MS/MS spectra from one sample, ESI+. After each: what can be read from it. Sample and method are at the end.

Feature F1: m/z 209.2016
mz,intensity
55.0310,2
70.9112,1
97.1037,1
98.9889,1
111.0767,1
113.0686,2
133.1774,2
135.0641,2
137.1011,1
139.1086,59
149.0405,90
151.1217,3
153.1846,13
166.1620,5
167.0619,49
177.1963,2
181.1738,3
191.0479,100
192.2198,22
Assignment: Reads as siloxane background ion. A better scan would help confirm this. Estimated probability 0.93. Eluted at 25.9 min.

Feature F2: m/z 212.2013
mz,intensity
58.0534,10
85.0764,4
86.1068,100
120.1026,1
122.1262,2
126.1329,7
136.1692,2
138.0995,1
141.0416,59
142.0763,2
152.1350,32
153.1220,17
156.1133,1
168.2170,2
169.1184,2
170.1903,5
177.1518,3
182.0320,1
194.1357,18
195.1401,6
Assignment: Best ion formula, uncertain: C13H26NO+. A better scan would help confirm this. Much of the strong signal is not assigned to this ion. Eluted at 25.9 min.

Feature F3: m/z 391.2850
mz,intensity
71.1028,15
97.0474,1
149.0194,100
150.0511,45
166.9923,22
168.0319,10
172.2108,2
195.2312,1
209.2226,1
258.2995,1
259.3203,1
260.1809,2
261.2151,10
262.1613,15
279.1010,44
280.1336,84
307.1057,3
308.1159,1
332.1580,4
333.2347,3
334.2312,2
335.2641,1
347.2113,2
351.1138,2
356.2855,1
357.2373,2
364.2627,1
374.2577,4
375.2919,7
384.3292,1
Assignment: Best ion formula, uncertain: C24H39O4+. Much of the strong signal is not assigned to this ion. Eluted at 26.0 min.

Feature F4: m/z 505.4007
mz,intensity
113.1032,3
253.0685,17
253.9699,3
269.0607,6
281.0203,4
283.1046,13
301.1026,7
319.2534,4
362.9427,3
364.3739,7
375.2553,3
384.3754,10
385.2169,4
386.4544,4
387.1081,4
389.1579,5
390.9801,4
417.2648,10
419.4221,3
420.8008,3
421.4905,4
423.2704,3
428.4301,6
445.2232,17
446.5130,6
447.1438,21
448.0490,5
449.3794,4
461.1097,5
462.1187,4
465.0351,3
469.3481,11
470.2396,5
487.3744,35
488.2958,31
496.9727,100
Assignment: Best ion formula, uncertain: C30H53N2O4+. A better scan would help confirm this. Much of the strong signal is not assigned to this ion. Eluted at 26.0 min.

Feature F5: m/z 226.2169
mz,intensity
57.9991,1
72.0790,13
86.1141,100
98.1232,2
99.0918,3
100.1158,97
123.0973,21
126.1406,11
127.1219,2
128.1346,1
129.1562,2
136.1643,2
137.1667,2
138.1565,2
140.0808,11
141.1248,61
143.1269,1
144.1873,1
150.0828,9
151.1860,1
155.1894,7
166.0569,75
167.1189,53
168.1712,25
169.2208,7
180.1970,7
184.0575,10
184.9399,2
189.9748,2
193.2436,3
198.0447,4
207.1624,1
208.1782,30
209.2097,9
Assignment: Best ion formula, uncertain: C14H28NO+. A better scan would help confirm this. Much of the strong signal is not assigned to this ion. Eluted at 26.1 min.

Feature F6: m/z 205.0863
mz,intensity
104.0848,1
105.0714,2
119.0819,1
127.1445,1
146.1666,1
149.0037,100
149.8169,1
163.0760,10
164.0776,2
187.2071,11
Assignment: Best ion formula, uncertain: C12H13O3+. A better scan would help confirm this. Much of the strong signal is not assigned to this ion. Eluted at 26.3 min.

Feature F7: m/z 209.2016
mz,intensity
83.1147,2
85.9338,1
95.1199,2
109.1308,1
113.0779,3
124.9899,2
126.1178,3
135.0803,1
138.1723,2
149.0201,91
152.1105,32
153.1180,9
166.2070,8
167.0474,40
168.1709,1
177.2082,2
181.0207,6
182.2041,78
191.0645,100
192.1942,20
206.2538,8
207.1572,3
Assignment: The ion is C13H25N2+. A better scan would help confirm this. Much of the strong signal is not assigned to this ion. Eluted at 26.4 min.

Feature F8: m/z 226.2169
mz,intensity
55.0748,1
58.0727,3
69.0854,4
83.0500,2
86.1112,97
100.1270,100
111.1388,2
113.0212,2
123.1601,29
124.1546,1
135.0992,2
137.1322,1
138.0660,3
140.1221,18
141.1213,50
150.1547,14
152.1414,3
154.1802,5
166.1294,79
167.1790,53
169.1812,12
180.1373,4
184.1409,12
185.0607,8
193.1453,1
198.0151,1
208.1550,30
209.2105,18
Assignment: Best ion formula, uncertain: C14H28NO+. A better scan would help confirm this. Much of the strong signal is not assigned to this ion. Eluted at 26.7 min.

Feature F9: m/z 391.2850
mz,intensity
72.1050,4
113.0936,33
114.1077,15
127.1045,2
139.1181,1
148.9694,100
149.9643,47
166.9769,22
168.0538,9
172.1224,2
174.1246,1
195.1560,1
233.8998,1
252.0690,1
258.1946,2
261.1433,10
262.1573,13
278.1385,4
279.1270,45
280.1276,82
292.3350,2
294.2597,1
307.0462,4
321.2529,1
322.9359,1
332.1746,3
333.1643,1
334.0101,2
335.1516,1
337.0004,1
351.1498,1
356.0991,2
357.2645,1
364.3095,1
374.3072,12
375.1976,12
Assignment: Best ion formula, uncertain: C24H39O4+. Much of the strong signal is not assigned to this ion. Eluted at 26.7 min.

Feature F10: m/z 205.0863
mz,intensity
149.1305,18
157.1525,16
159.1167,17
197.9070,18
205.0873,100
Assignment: The ion is C12H13O3+. A better scan would help confirm this. Eluted at 26.8 min.

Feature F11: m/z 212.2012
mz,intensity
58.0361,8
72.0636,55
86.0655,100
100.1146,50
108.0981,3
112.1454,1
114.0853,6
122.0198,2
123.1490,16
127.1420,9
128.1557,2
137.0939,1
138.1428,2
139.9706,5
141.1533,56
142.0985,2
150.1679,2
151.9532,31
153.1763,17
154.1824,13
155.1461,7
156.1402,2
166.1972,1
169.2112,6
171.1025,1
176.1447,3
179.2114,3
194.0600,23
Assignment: Best ion formula, uncertain: C13H26NO+. Much of the strong signal is not assigned to this ion. Eluted at 26.8 min.

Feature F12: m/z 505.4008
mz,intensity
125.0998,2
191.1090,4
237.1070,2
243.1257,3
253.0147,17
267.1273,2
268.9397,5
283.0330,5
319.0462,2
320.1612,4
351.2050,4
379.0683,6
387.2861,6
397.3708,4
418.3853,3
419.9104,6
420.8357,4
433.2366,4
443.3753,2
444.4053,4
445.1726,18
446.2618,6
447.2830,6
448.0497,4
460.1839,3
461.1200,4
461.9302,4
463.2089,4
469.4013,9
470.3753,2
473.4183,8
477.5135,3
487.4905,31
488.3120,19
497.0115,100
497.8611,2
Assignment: Best ion formula, uncertain: C30H53N2O4+. A better scan would help confirm this. Eluted at 26.9 min.

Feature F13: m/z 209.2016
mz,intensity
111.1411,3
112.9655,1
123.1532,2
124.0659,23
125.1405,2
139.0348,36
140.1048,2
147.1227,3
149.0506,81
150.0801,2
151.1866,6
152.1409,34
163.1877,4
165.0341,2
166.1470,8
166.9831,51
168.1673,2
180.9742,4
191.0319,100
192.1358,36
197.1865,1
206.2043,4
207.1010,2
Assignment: The ion is C13H25N2+. A better scan would help confirm this. Much of the strong signal is not assigned to this ion. Eluted at 27.0 min.

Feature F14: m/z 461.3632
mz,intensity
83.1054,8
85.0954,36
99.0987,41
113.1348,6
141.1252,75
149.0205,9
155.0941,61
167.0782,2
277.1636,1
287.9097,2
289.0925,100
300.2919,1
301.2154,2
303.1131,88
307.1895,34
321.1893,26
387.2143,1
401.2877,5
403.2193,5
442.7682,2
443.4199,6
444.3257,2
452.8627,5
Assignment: Best ion formula, uncertain: C29H49O4+. Another ion of the same compound would help confirm this. Much of the strong signal is not assigned to this ion. Eluted at 27.0 min.

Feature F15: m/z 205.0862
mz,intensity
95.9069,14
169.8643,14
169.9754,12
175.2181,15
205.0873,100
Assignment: Best ion formula, uncertain: C12H13O3+. Eluted at 27.1 min.

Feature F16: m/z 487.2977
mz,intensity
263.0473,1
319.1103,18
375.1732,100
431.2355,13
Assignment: Tentatively CC(C)(C)c1cc2c(c(C(C)(C)C)c1)OP(=O)(O)Oc1c(cc(C(C)(C)C)cc1C(C)(C)C)C2 (C29H43O4P, [M+H]+). Likely class: Organic phosphoric acids and derivatives. Estimated probability 0.54. Eluted at 27.1 min.
Assigned peaks: m/z 319.1103 C17H20O4P+; m/z 375.1732 C21H28O4P+; m/z 431.2355 C25H36O4P+ (C4H8 lost)
Possible structures for C29H43O4P [M+H]+ (probability): CC(C)(C)c1cc2c(c(C(C)(C)C)c1)OP(=O)(O)Oc1c(cc(C(C)(C)C)cc1C(C)(C)C)C2: 0.54; CC(C)(C)c1ccc2c(C(C)(C)C)c1Cc1c(C(C)(C)C)ccc(c1C(C)(C)C)OP(=O)(O)O2: 0.04; COP1(=O)Oc2c(cc(C(C)(C)C)cc2C(C)(C)C)-c2cc(C(C)(C)C)cc(C(C)(C)C)c2O1: 0.04; CC(C)(C)c1cc2c(c(C(C)(C)C)c1)Cc1c(cc(C(C)(C)C)cc1C(C)(C)C)OP(=O)(O)O2: 0.04; something else: 0.34

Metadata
Sample origin: Homo sapiens
MS platform: LTQ Velos ETD
This injection: clinical group: reference population, no known metabolic disease; method: LC-MS/MS lipidomics, positive mode; material: cerebrospinal fluid
Dataset: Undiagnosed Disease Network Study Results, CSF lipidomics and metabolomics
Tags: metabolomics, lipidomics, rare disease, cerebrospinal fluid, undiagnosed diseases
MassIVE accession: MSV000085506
